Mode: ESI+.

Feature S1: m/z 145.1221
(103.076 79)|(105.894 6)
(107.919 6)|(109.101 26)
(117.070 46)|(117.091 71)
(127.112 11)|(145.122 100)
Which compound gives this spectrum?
By mass alone: 127.112 C8H15O+, 117.091 C6H13O2+, 103.076 C5H11O2+. RT 27 s.

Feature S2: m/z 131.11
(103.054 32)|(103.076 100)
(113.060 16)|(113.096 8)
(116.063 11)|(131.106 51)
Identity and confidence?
No annotation. RT 30 s.

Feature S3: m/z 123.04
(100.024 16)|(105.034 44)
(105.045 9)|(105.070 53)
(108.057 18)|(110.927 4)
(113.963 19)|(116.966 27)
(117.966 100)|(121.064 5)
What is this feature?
Unknown. RT 33 s.

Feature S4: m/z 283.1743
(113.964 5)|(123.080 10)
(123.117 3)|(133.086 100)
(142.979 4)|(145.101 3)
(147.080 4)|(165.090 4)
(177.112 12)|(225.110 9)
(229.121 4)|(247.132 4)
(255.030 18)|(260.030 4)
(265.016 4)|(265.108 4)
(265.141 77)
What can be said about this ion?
By mass alone: 133.086 C6H13O3+, 123.080 C8H11O+. Possible markers: 133.086 (polyethylene glycol unit). RT 35 s.

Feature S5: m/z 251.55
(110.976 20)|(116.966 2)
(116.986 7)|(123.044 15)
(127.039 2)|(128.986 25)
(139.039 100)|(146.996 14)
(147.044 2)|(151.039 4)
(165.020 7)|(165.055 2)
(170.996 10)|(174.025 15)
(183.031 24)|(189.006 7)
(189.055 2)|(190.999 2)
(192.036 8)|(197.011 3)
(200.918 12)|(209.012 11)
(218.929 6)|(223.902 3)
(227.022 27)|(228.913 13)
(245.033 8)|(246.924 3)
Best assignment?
Unassigned. RT 45 s.

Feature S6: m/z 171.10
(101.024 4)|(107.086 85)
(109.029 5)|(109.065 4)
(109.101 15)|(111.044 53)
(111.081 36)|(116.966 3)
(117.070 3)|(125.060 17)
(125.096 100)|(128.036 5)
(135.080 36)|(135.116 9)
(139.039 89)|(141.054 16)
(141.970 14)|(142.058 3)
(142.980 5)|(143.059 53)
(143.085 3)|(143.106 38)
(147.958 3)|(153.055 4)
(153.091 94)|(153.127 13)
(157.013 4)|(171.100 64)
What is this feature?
By mass alone: 143.106 C8H15O2+, 125.096 C8H13O+, 125.060 C7H9O2+, 111.081 C7H11O+, 111.044 C6H7O2+, 109.101 C8H13+, 107.086 C8H11+. RT 58 s.

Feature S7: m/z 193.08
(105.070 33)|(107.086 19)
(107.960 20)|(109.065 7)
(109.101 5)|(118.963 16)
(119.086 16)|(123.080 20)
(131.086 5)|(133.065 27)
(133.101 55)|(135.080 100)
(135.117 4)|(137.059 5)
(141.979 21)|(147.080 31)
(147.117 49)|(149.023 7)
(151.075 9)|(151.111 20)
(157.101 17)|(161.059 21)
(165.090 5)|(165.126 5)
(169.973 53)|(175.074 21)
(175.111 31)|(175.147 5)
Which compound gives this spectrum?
By mass alone: 133.101 C10H13+, 131.086 C10H11+, 119.086 C9H11+, 107.086 C8H11+, 105.070 C8H9+. RT 71 s.

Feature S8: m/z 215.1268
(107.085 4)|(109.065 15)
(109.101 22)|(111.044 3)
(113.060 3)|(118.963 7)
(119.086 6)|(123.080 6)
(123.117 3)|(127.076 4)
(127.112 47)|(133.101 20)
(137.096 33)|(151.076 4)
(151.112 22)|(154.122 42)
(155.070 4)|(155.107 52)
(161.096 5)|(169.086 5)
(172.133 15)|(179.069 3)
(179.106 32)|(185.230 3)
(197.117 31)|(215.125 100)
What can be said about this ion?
By mass alone: 155.107 C9H15O2+, 155.070 C8H11O3+, 151.112 C10H15O+, 137.096 C9H13O+, 127.112 C8H15O+, 127.076 C7H11O2+, 123.117 C9H15+, 123.080 C8H11O+, 111.044 C6H7O2+, 109.101 C8H13+, 109.065 C7H9O+, 107.085 C8H11+. RT 73 s.

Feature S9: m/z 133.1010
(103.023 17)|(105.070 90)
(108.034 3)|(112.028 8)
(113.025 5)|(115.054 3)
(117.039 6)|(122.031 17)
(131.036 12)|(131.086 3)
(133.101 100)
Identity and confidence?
By mass alone: 105.070 C8H9+. RT 98 s.

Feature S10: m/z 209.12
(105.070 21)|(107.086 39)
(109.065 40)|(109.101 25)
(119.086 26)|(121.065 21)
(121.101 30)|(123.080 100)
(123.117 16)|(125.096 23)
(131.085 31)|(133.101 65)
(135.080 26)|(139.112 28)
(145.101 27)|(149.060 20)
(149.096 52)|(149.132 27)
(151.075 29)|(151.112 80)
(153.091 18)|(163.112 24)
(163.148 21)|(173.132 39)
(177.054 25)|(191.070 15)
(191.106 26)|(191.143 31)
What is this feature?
Unassigned. RT 119 s.

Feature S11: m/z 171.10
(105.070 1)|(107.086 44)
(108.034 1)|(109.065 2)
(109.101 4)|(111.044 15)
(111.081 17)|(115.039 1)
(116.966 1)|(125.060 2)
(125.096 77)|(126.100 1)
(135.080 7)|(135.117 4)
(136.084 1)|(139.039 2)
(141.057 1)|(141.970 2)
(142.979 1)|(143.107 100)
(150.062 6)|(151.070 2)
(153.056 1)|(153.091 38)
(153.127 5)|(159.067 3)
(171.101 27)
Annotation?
By mass alone: 143.107 C8H15O2+, 125.096 C8H13O+, 111.081 C7H11O+, 111.044 C6H7O2+, 107.086 C8H11+. RT 122 s.

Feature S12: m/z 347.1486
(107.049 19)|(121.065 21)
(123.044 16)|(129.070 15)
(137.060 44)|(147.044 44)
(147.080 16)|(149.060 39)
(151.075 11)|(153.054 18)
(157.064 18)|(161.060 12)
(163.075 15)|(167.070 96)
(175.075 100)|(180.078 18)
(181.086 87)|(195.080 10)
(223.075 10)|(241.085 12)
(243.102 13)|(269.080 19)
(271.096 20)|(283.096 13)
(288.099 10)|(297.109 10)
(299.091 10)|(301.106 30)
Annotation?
By mass alone: 153.054 C8H9O3+, 129.070 C10H9+, 123.044 C7H7O2+, 121.065 C8H9O+, 107.049 C7H7O+. RT 131 s.

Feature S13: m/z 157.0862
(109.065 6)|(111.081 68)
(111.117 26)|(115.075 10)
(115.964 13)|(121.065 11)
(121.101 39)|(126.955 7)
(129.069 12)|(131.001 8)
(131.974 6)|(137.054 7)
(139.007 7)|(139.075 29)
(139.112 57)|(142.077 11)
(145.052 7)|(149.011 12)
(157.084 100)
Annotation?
By mass alone: 129.069 C10H9+, 115.075 C6H11O2+, 111.081 C7H11O+, 109.065 C7H9O+. RT 135 s.

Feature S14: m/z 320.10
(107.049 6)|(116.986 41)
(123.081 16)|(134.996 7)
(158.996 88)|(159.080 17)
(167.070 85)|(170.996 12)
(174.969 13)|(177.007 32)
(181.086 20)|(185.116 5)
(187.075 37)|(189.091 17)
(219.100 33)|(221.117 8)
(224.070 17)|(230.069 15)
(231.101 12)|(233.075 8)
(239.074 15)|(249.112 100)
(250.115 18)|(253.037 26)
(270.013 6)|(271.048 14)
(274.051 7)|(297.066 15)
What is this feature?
By mass alone: 123.081 C8H11O+, 107.049 C7H7O+. RT 146 s.

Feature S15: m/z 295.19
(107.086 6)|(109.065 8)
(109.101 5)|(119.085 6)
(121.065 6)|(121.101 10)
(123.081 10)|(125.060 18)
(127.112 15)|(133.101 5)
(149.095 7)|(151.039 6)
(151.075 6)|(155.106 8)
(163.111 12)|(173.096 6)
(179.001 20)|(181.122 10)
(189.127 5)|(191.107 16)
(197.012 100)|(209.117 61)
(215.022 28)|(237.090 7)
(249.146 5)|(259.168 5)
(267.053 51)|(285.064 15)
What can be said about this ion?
By mass alone: 133.101 C10H13+, 127.112 C8H15O+, 125.060 C7H9O2+, 123.081 C8H11O+, 121.065 C8H9O+, 119.085 C9H11+, 109.101 C8H13+, 109.065 C7H9O+, 107.086 C8H11+. RT 148 s.

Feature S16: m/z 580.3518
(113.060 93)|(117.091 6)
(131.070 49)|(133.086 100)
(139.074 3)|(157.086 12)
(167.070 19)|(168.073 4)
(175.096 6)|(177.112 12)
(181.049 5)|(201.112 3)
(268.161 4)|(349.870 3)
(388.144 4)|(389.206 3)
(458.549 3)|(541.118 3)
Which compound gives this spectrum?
By mass alone: 167.070 C9H11O3+, 157.086 C8H13O3+, 133.086 C6H13O3+, 131.070 C6H11O3+, 117.091 C6H13O2+, 113.060 C6H9O2+. Possible markers: 133.086 (polyethylene glycol unit). RT 150 s.

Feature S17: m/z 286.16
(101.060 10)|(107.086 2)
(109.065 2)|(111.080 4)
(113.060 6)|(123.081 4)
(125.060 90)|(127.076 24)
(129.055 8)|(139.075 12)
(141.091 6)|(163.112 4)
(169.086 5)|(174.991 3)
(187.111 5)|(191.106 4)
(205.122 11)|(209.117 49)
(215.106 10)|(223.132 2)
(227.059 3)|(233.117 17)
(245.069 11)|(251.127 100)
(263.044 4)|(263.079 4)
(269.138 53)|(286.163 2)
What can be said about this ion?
By mass alone: 141.091 C8H13O2+, 127.076 C7H11O2+, 125.060 C7H9O2+, 113.060 C6H9O2+, 101.060 C5H9O2+. RT 154 s.

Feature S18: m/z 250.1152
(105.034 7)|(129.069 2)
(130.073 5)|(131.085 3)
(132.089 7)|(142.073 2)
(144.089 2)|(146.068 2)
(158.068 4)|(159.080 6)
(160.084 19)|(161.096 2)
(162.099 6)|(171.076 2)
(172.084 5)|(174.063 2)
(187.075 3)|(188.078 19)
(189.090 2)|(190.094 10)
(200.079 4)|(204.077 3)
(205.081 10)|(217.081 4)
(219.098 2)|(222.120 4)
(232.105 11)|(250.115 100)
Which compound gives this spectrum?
The ion is C14H17O4+. The selected precursor is its M+1 isotope peak. RT 155 s.

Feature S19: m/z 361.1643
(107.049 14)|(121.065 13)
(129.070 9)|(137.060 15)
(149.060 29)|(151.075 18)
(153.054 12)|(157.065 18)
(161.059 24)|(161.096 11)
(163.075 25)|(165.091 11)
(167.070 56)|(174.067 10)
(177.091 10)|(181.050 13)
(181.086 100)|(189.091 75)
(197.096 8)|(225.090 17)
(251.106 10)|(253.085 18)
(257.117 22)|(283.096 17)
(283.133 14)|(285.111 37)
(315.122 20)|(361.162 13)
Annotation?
Possibly a dimer of the ion at 181.086. By mass alone: 165.091 C10H13O2+, 153.054 C8H9O3+, 129.070 C10H9+, 121.065 C8H9O+, 107.049 C7H7O+. RT 158 s.

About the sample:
Organisms in the study include: Homo sapiens, Felis catus
MS platform: qExactive
Extract: 70% methanol swab extract
Method: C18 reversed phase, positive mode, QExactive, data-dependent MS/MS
Data set: Fermentation Festival Samples GNPS
MassIVE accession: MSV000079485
